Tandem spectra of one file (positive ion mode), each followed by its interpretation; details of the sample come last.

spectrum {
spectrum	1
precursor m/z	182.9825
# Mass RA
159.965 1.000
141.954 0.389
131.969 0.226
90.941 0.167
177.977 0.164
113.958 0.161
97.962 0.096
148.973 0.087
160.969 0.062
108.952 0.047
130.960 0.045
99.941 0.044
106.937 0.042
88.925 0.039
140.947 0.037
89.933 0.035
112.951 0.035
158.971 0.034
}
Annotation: Likely inorganic or metal-containing ion. Estimated probability 0.80. Eluted at 10.1 min.

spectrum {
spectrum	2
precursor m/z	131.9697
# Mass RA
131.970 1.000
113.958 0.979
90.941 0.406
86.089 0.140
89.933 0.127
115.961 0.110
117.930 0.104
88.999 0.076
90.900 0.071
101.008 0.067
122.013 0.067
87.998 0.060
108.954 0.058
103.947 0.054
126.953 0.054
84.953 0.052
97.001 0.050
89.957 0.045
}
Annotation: Likely inorganic or metal-containing ion. Estimated probability 0.80. Eluted at 10.1 min.

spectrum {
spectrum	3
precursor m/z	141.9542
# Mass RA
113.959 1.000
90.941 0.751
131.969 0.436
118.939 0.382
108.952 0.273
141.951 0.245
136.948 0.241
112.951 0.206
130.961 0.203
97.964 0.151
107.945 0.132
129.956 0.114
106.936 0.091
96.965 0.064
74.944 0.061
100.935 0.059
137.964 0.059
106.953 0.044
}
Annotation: Likely inorganic or metal-containing ion. Estimated probability 0.80. Eluted at 10.1 min.

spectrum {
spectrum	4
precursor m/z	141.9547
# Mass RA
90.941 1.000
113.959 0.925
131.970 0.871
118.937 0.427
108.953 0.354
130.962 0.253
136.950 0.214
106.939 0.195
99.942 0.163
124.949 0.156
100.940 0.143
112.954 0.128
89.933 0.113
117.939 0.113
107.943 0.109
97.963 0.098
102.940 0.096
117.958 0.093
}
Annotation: Likely inorganic or metal-containing ion. Estimated probability 0.80. Eluted at 10.1 min.

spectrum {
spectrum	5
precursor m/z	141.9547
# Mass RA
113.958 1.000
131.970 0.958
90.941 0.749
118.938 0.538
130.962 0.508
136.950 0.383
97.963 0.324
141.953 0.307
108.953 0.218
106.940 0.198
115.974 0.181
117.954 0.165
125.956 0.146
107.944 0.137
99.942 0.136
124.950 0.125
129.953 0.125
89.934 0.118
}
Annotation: Likely inorganic or metal-containing ion. Estimated probability 0.80. Eluted at 10.2 min.

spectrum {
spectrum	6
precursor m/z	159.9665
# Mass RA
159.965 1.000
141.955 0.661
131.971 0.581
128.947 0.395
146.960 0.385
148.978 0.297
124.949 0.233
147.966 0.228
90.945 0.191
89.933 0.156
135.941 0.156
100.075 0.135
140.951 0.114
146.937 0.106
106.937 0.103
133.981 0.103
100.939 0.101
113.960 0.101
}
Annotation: Likely inorganic or metal-containing ion. A better scan would help confirm this. Estimated probability 0.66. Eluted at 10.2 min.

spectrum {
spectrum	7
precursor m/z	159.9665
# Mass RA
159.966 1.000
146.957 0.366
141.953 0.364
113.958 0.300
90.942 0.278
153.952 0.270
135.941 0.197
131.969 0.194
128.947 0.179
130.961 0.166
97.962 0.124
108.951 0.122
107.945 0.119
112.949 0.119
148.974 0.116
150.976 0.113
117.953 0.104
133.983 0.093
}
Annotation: Likely inorganic or metal-containing ion. A better scan would help confirm this. Estimated probability 0.69. Eluted at 10.2 min.

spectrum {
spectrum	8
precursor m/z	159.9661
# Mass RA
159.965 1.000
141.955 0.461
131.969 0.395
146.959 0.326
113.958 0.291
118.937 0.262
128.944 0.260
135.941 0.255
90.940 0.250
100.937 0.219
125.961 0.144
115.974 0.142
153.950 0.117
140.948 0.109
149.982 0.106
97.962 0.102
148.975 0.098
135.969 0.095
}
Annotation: Likely inorganic or metal-containing ion. A better scan would help confirm this. Estimated probability 0.78. Eluted at 10.2 min.

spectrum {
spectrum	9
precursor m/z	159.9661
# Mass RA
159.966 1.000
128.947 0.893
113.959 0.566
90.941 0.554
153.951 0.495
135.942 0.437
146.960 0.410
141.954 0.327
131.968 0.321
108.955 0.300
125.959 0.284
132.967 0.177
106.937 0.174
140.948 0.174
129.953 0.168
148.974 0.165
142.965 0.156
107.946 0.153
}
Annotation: Likely inorganic or metal-containing ion. A better scan would help confirm this. Estimated probability 0.78. Eluted at 10.3 min.

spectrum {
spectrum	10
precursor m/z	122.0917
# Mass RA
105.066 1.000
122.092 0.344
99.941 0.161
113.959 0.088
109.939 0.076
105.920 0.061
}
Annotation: Neutral losses: NH3 to 105.066. Formula candidates: C3H12N3O2+ 0.58. If right, neutral C3H11N3O2, [M+H]+. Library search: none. Eluted at 10.3 min.

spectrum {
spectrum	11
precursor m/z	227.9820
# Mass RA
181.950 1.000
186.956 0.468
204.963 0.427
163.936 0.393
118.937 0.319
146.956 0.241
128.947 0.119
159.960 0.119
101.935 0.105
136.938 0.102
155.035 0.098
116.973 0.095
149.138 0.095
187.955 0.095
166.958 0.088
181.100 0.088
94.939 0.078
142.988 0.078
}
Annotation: Likely inorganic or metal-containing ion. A better scan would help confirm this. Estimated probability 0.74. Eluted at 10.4 min.

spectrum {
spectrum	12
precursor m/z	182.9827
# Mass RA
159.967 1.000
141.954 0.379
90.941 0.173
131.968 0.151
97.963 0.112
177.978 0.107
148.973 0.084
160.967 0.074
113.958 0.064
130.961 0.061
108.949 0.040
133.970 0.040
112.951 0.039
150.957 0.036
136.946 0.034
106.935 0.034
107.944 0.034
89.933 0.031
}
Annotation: Likely inorganic or metal-containing ion. Estimated probability 0.80. Eluted at 10.5 min.

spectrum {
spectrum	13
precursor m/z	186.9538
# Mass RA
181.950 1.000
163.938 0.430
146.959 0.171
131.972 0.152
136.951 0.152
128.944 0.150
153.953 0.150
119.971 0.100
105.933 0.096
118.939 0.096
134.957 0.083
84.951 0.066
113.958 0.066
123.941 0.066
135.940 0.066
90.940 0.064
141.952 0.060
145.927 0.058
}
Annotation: Likely inorganic or metal-containing ion. Estimated probability 0.80. Eluted at 10.5 min.

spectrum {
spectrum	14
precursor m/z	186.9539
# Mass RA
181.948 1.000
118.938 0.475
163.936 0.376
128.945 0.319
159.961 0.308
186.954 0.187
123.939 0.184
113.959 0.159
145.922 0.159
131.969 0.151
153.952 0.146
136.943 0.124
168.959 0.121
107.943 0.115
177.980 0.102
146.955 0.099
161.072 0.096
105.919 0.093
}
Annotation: Likely inorganic or metal-containing ion. A better scan would help confirm this. Estimated probability 0.74. Eluted at 10.5 min.

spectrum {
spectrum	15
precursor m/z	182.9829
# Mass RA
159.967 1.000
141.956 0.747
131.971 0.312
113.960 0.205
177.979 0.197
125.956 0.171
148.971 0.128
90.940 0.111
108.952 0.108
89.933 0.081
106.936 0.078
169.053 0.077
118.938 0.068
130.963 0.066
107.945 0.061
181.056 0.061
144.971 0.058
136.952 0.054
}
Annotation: Likely inorganic or metal-containing ion. Estimated probability 0.80. Eluted at 10.5 min.

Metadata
Species named by the depositors: Homo sapiens
Acquired on: maXis
This injection: material: culture supernatant; medium: tryptic soy broth; method: C18 reverse phase, positive ESI, maXis Impact HD; setting: aerobic; strain: Enterococcus faecalis TX1322; extract: SPE, 100% methanol elution
Study: HMP cultures full set
MassIVE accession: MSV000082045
